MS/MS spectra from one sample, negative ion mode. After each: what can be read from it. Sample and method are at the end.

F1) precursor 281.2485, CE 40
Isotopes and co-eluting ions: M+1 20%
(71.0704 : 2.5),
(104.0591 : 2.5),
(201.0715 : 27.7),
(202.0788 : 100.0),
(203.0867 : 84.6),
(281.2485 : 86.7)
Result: Ion formula C18H33O2-; adduct and structure open. Much of the strong signal is not assigned to this ion. RT 79 s.

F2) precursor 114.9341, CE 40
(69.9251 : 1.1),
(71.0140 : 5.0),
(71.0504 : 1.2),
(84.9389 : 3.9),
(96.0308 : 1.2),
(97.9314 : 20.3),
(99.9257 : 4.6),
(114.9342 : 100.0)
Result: No confident match or formula. RT 79 s.

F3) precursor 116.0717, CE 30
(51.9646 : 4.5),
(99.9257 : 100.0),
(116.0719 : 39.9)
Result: Best ion formula, uncertain: C5H10NO2-. A better scan would help confirm this. The spectrum may be mixed. RT 80 s.

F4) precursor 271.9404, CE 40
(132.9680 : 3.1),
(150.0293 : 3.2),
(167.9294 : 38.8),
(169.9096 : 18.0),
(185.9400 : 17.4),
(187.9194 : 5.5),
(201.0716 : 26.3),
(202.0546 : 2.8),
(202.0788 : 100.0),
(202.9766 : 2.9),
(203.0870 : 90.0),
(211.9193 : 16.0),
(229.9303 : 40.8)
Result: Neutral losses: C2H2O to 229.9303, C2H4O2 to 211.9193, C3H2O3 to 185.9400. RT 80 s.

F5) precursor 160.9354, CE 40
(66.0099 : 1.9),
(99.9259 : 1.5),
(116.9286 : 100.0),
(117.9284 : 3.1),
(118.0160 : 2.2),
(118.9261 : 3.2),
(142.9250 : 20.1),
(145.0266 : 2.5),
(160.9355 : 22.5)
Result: Reads as inorganic or metal-containing ion. RT 82 s.

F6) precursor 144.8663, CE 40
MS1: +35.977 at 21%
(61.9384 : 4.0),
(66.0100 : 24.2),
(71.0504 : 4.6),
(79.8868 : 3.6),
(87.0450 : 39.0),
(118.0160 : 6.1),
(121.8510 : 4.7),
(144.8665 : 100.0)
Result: Unassigned. RT 82 s.

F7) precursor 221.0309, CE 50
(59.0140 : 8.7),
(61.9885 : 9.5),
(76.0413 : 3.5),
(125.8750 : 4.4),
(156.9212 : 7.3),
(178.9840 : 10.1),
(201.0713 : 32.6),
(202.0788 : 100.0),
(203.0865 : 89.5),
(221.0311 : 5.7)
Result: Neutral losses: C3H6 to 178.9840. By mass alone: 59.0140 C2H3O2-. RT 83 s.

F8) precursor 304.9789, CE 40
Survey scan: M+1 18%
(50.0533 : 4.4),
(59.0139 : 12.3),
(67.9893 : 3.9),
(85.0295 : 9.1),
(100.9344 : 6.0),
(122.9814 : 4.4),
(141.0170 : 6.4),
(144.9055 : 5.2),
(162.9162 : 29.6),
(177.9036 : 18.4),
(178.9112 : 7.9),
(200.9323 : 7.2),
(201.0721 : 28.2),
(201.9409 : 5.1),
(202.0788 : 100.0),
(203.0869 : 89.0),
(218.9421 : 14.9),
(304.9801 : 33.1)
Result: By mass alone: 85.0295 C4H5O2-, 59.0139 C2H3O2-. RT 83 s.

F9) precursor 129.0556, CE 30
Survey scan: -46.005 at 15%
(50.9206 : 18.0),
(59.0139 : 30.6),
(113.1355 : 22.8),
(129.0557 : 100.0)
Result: Ion formula C6H9O3-; adduct and structure open. RT 83 s.

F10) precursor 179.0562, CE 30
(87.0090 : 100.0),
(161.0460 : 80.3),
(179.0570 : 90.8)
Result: Likely formula C6H12O6 ([M-H]-, ion C6H11O6-). A better scan would help confirm this. The spectrum may be mixed. RT 83 s.
Annotated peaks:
m/z 87.0090 C3H3O3- (loss of C3H8O3)
m/z 161.0460 C6H9O5- (loss of H2O)
m/z 179.0570 C6H11O6- (precursor)

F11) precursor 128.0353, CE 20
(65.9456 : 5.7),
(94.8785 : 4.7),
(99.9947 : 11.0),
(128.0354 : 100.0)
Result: Best ion formula, uncertain: C5H6NO3-. RT 85 s.

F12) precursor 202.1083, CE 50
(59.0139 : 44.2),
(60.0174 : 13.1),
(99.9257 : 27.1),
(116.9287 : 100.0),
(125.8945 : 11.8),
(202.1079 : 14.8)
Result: Best ion formula, uncertain: C9H16NO4-. The spectrum may be mixed. RT 87 s.

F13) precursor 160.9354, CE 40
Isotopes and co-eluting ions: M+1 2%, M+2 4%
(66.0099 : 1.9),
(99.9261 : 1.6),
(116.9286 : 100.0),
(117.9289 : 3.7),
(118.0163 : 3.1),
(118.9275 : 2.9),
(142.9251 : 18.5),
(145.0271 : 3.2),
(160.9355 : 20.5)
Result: Reads as inorganic or metal-containing ion. RT 87 s.

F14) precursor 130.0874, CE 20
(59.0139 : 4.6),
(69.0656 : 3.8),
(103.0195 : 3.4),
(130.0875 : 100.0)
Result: Ion formula C6H12NO2-; adduct and structure open. RT 88 s.

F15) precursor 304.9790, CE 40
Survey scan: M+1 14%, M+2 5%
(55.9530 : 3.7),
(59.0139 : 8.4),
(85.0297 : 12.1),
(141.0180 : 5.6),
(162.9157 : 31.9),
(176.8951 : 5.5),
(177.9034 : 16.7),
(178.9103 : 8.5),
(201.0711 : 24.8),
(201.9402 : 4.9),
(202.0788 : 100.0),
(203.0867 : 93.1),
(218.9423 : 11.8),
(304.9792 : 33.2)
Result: By mass alone: 85.0297 C4H5O2-, 59.0139 C2H3O2-. RT 88 s.

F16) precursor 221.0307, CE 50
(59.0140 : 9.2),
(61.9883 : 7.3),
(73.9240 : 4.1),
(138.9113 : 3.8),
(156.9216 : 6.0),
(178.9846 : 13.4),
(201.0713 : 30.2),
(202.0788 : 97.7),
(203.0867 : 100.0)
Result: By mass alone: 59.0140 C2H3O2-. The spectrum may be mixed. RT 89 s.

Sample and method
MS platform: Thermo Orbitrap Exploris 120
Run type: pooled QC
This injection: material: Colon; chromatography: HILIC; Atlantis Premier BEH Z-HILIC Column (2.1 × 100 mm, 1.7 μm)
Project: Metabolic Flux Analysis of Glycolysis and the Pentose Phosphate Pathway Using U-¹³C-Glucose Stable Isotope Tracing in WT type and TIGAR-knockout HIEC-6 cells
Repository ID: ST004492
